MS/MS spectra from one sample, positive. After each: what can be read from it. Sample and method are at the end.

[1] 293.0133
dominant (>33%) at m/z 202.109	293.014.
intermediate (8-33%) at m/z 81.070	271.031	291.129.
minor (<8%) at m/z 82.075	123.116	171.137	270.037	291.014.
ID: Ion formula C9H10N4NaO2S2+; adduct and structure open. Another ion of the same compound would help confirm this. Eluted at 2.5 min.

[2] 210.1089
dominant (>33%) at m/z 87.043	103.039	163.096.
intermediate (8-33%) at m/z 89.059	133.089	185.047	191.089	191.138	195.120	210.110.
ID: Small ions: 103.039 C4H7O3+, 89.059 C4H9O2+. Formula: undetermined. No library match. Eluted at 0.9 min.

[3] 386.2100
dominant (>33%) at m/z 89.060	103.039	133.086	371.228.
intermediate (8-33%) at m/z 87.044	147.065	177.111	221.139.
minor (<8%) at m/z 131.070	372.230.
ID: Likely magnesium adduct ion: MgC13H34N2O9+. Confidence 0.74. Eluted at 2.5 min.

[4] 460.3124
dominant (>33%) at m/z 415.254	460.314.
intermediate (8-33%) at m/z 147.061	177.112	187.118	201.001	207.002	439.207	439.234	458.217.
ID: Best ion formula, uncertain: C20H46NO10+. This scan alone may not settle the call. Eluted at 2.6 min.

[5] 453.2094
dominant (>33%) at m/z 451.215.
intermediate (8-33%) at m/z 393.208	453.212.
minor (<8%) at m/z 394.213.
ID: Ion formula C18H38KO10+; adduct and structure open. Another ion of the same compound would help confirm this. Some main peaks are unassigned, so the spectrum may be mixed. Eluted at 2.6 min.

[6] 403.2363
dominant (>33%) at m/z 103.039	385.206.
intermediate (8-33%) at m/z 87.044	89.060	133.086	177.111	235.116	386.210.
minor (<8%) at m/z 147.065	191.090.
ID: Likely magnesium adduct ion: MgC14H36N4O6Na+. Confidence 0.73. Eluted at 2.5 min.

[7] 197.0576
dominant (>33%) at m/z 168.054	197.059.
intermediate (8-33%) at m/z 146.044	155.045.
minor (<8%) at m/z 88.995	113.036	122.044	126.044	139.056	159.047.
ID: Formula candidates: C6H14O5P+ 0.11. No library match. Eluted at 2.4 min.

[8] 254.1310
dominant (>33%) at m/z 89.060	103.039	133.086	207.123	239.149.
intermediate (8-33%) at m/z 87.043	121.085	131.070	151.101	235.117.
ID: Formula: undetermined. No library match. Eluted at 1.8 min.

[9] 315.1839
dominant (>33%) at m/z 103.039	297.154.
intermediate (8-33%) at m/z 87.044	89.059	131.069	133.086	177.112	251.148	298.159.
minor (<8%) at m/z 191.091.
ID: Likely magnesium adduct ion: MgC15H31O3S+. Confidence 0.50. Eluted at 2.2 min.

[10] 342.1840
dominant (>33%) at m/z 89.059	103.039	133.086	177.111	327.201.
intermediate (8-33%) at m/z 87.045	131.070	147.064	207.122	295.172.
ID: Likely magnesium adduct ion: MgC18H28N3S+. Confidence 0.64. Eluted at 2.4 min.

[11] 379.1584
dominant (>33%) at m/z 361.149 [C17H21N4O5+].
intermediate (8-33%) at m/z 139.054 [C11H7+]	220.037 [C11H8O5+•]	231.122	303.142	314.122 [C12H18N4O6+•]	323.005	355.177	355.996	357.202.
ID: Best ion formula, uncertain: C17H23N4O6+. This scan alone may not settle the call. Confidence 0.66. Eluted at 2.2 min.

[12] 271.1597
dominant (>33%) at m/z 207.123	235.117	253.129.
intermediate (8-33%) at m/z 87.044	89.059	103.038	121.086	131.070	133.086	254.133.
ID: Formula: undetermined. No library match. Eluted at 1.8 min.

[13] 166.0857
dominant (>33%) at m/z 120.080 [C8H10N+ phenylalanine immonium].
intermediate (8-33%) at m/z 143.998	166.085 [C9H12NO2+ (precursor)].
minor (<8%) at m/z 84.960	125.984.
ID: Likely Phenylalanine, NC(Cc1ccccc1)C(=O)O (C9H11NO2, [M+H]+). Likely class: Carboxylic acids and derivatives. Confidence 0.90. Eluted at 0.6 min.
Candidates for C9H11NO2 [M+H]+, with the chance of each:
  Phenylalanine, NC(Cc1ccccc1)C(=O)O 0.90
  not listed 0.10

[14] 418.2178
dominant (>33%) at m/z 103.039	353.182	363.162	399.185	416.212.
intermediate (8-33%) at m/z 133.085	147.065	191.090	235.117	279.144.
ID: Small ions: 103.039 C4H7O3+. Formula: undetermined. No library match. Eluted at 2.5 min.

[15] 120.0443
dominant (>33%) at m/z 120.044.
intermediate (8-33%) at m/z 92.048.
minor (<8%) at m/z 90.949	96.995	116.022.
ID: Ion formula C7H6NO+; adduct and structure open. This scan alone may not settle the call. Eluted at 2.1 min.

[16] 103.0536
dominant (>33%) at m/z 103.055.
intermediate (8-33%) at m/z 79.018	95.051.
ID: Ion formula C8H7+; adduct and structure open. This scan alone may not settle the call. Eluted at 0.7 min.

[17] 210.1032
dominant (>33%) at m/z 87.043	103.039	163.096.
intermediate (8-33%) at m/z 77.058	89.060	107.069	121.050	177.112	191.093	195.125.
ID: Formula: undetermined. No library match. Eluted at 0.9 min.

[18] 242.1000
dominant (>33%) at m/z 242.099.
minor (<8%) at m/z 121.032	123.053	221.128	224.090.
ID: Ion formula C9H17NNaO5+; adduct and structure open. Another ion of the same compound would help confirm this. Eluted at 0.8 min.

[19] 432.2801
dominant (>33%) at m/z 133.085 [C6H13O3+ (*CCOCCOCCO)]	415.253 [C18H39O10+]	432.280 [C18H42NO10+ (precursor)].
intermediate (8-33%) at m/z 89.060 [C4H9O2+ (*CCOCCO)]	177.112 [C8H17O4+ (*CCOCCOCCOCCO)]	416.258.
minor (<8%) at m/z 134.092	221.140	371.231	417.258.
ID: Likely Nonaethylene glycol, OCCOCCOCCOCCOCCOCCOCCOCCOCCO (C18H38O10, [M+NH4]+). Likely class: Organooxygen compounds. Confidence 0.87. Eluted at 2.6 min.
Candidates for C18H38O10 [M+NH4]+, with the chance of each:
  Nonaethylene glycol, OCCOCCOCCOCCOCCOCCOCCOCCOCCO 0.87
  not listed 0.13

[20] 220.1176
dominant (>33%) at m/z 90.055 [C3H8NO2+]	220.118 [C9H18NO5+ (precursor)].
intermediate (8-33%) at m/z 184.096 [C9H14NO3+]	202.106 [C9H16NO4+].
minor (<8%) at m/z 87.081 [C5H11O+]	100.041	103.072	142.090	174.114	185.098.
ID: Likely pantothenic acid, CC(C)(CO)C(O)C(=O)NCCC(=O)O (C9H17NO5, [M+H]+). Likely class: Organooxygen compounds. This scan alone may not settle the call. Confidence 0.87. Eluted at 0.8 min.
Candidates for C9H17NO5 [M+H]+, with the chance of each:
  pantothenic acid, CC(C)(CO)C(O)C(=O)NCCC(=O)O 0.87
  not listed 0.13

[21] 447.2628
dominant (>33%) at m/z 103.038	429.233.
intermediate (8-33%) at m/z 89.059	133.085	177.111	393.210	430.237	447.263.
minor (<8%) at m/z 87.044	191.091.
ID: Small ions: 103.038 C4H7O3+, 89.059 C4H9O2+, 87.044 C4H7O2+. Formula: undetermined. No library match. Eluted at 2.6 min.

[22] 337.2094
dominant (>33%) at m/z 180.098 [C8H15NNaO2+].
intermediate (8-33%) at m/z 181.103	198.110 [C8H17NNaO3+]	335.111	335.168.
minor (<8%) at m/z 102.058	127.062	152.956	165.068	303.144.
ID: Ion formula C16H30N2NaO4+; adduct and structure open. This scan alone may not settle the call. Confidence 0.91. Eluted at 2.3 min.

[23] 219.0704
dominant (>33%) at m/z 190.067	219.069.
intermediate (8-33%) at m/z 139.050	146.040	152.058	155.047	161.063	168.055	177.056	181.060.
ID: Formula: undetermined. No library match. Eluted at 2.5 min.

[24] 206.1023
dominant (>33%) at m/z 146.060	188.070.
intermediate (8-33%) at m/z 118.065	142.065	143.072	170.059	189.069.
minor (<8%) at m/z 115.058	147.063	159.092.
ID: Formula: undetermined. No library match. Eluted at 1.5 min.

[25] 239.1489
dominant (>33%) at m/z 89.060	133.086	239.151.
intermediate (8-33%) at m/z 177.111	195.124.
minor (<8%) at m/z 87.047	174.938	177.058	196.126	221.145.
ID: Formula candidates: C10H23O6+ 0.71. If right, neutral C10H22O6, [M+H]+. Assuming C10H23O6+: fragment formulas: 177.111 C8H17O4+, 133.086 C6H13O3+, 89.060 C4H9O2+. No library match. Eluted at 1.8 min.

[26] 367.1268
dominant (>33%) at m/z 321.121 [C19H17N2O3+].
intermediate (8-33%) at m/z 207.052	233.071 [C15H9N2O+]	251.082 [C15H11N2O2+]	277.092 [C14H15NO5+•].
minor (<8%) at m/z 115.079	216.067	278.098	307.133	322.132.
ID: Likely formula C20H18N2O5 ([M+H]+, ion C20H19N2O5+). This scan alone may not settle the call. Confidence 0.74. Eluted at 2.1 min.

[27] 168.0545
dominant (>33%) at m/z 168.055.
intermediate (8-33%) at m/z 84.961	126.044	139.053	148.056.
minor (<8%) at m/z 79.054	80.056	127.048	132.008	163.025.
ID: Precursor loses C2H2O to 126.044. Formula: undetermined. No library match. Eluted at 2.2 min.

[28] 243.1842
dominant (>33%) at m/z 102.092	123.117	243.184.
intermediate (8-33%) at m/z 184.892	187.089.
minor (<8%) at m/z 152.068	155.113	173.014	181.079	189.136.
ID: Small ions: 123.117 C9H15+. Formula: undetermined. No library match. Eluted at 2.3 min.

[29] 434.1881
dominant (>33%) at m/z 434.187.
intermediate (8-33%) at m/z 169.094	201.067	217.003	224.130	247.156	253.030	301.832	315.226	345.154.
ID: Best ion formula, uncertain: C25H28N3O2S+. This scan alone may not settle the call. Eluted at 0.6 min.

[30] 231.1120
dominant (>33%) at m/z 158.096 [C11H12N+]	214.085 [C13H12NO2+]	231.112 [C13H15N2O2+ (precursor)].
intermediate (8-33%) at m/z 119.003	143.071	159.102	168.080 [C12H10N+]	188.068	196.079	205.018.
ID: Likely Tetrahydroharman-3-carboxylic acid, CC1NC(C(=O)O)Cc2c1[nH]c1ccccc21 (C13H14N2O2, [M+H]+). Likely class: Harmala alkaloids. This scan alone may not settle the call. Confidence 0.79. Eluted at 2.2 min.
Candidates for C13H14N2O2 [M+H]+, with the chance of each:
  Tetrahydroharman-3-carboxylic acid, CC1NC(C(=O)O)Cc2c1[nH]c1ccccc21 0.79
  not listed 0.21

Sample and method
Organism or sample type: Homo sapiens
Acquired on: maXis
Preparation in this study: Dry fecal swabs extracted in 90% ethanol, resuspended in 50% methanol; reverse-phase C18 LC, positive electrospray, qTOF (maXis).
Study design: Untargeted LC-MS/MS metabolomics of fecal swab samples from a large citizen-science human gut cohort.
Material: feces
Extract: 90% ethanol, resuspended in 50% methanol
Clinical group: healthy
Title: AmericanGut3K dataset
Tags: Fecal
